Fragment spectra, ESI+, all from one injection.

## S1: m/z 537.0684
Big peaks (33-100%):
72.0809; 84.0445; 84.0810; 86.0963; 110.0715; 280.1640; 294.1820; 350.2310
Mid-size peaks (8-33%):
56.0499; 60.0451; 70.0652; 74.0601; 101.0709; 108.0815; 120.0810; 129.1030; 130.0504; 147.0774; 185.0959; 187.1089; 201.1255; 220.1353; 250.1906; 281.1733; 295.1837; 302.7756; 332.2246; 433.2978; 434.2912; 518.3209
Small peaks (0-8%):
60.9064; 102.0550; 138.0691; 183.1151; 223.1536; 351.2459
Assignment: Small ions: 130.0504 C5H8NO3+, 129.1030 C6H13N2O+, 120.0810 C8H10N+, 110.0715 C5H8N3+, 108.0815 C7H10N+, 102.0550 C4H8NO2+, 101.0709 C4H9N2O+, 86.0963 C5H12N+, 84.0810 C5H10N+, 84.0445 C4H6NO+, 74.0601 C3H8NO+, 72.0809 C4H10N+, 70.0652 C4H8N+, 56.0499 C3H6N+. The spectrum may be mixed. It comes off at 363 s. CE 32.

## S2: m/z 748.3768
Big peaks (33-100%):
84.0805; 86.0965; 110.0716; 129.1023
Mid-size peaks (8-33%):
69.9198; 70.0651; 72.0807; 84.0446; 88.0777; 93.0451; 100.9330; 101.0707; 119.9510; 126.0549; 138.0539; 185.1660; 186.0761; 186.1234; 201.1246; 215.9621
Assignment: Small ions: 129.1023 C6H13N2O+, 126.0549 C6H8NO2+, 110.0716 C5H8N3+, 101.0707 C4H9N2O+, 93.0451 C5H5N2+, 86.0965 C5H12N+, 84.0805 C5H10N+, 84.0446 C4H6NO+, 72.0807 C4H10N+, 70.0651 C4H8N+. The spectrum may be mixed. It comes off at 363 s. CE 32.

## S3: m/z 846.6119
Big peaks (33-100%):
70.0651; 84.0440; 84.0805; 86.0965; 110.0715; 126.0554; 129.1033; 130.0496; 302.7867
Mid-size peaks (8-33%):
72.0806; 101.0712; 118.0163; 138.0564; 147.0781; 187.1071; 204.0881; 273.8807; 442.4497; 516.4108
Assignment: Small ions: 130.0496 C5H8NO3+, 126.0554 C6H8NO2+, 110.0715 C5H8N3+, 101.0712 C4H9N2O+, 86.0965 C5H12N+, 84.0805 C5H10N+, 84.0440 C4H6NO+, 72.0806 C4H10N+, 70.0651 C4H8N+. It comes off at 364 s. CE 32.

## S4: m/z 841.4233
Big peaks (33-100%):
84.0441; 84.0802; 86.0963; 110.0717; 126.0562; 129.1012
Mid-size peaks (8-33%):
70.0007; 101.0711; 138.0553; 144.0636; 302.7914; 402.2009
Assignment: Small ions: 138.0553 C7H8NO2+, 110.0717 C5H8N3+, 101.0711 C4H9N2O+, 86.0963 C5H12N+, 84.0441 C4H6NO+. It comes off at 364 s. CE 32.

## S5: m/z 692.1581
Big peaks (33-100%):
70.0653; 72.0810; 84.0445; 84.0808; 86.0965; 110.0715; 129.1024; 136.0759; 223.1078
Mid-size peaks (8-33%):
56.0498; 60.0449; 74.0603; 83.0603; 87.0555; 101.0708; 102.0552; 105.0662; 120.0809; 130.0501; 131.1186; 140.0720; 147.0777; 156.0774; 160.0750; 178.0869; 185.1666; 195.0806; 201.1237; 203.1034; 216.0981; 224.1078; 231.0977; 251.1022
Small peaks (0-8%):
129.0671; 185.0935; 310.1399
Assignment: Small ions: 136.0759 C8H10NO+, 130.0501 C5H8NO3+, 129.1024 C6H13N2O+, 120.0809 C8H10N+, 110.0715 C5H8N3+, 105.0662 C3H9N2O2+, 102.0552 C4H8NO2+, 101.0708 C4H9N2O+, 87.0555 C3H7N2O+, 86.0965 C5H12N+, 84.0808 C5H10N+, 84.0445 C4H6NO+, 83.0603 C4H7N2+, 74.0603 C3H8NO+, 72.0810 C4H10N+, 70.0653 C4H8N+, 60.0449 C2H6NO+, 56.0498 C3H6N+. The spectrum may be mixed. It comes off at 365 s. CE 32.

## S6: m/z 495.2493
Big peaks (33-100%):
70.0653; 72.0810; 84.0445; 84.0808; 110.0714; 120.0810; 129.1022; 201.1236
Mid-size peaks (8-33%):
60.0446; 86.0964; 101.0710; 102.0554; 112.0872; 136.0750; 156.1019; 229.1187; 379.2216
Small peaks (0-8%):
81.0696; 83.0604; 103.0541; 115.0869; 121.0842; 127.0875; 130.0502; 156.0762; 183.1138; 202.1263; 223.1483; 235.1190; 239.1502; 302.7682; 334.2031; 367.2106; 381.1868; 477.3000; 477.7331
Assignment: Small ions: 156.1019 C8H14NO2+, 129.1022 C6H13N2O+, 120.0810 C8H10N+, 112.0872 C5H10N3+, 110.0714 C5H8N3+, 103.0541 C8H7+, 102.0554 C4H8NO2+, 101.0710 C4H9N2O+, 86.0964 C5H12N+, 84.0808 C5H10N+, 84.0445 C4H6NO+, 83.0604 C4H7N2+, 72.0810 C4H10N+, 70.0653 C4H8N+, 60.0446 C2H6NO+. The spectrum may be mixed. It comes off at 367 s. CE 32.

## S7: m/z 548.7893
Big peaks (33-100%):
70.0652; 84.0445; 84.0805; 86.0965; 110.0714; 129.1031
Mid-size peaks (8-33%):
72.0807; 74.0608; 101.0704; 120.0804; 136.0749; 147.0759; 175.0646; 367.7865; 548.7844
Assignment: Small ions: 147.0759 C5H11N2O3+, 120.0804 C8H10N+, 110.0714 C5H8N3+, 86.0965 C5H12N+, 84.0805 C5H10N+, 84.0445 C4H6NO+, 72.0807 C4H10N+, 70.0652 C4H8N+. The spectrum may be mixed. It comes off at 367 s. CE 32.

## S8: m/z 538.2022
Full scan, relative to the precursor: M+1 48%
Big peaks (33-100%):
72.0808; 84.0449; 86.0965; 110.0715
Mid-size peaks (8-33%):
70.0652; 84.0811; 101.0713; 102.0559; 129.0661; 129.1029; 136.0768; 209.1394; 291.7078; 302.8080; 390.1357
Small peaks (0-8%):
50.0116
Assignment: Small ions: 129.1029 C6H13N2O+, 129.0661 C5H9N2O2+, 110.0715 C5H8N3+, 101.0713 C4H9N2O+, 86.0965 C5H12N+, 84.0811 C5H10N+, 84.0449 C4H6NO+, 72.0808 C4H10N+, 70.0652 C4H8N+. It comes off at 368 s. CE 32.

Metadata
Instrument: Thermo Q Exactive HF-X Orbitrap
Preparation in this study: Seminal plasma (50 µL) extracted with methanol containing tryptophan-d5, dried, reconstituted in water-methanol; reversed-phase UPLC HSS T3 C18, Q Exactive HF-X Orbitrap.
Run type: pooled QC
Sample: chromatography: Reversed phase; Acquity UPLC HSS T3 C18 (100 x 2.1mm, 1.8um); material: Seminal plasma
Dataset: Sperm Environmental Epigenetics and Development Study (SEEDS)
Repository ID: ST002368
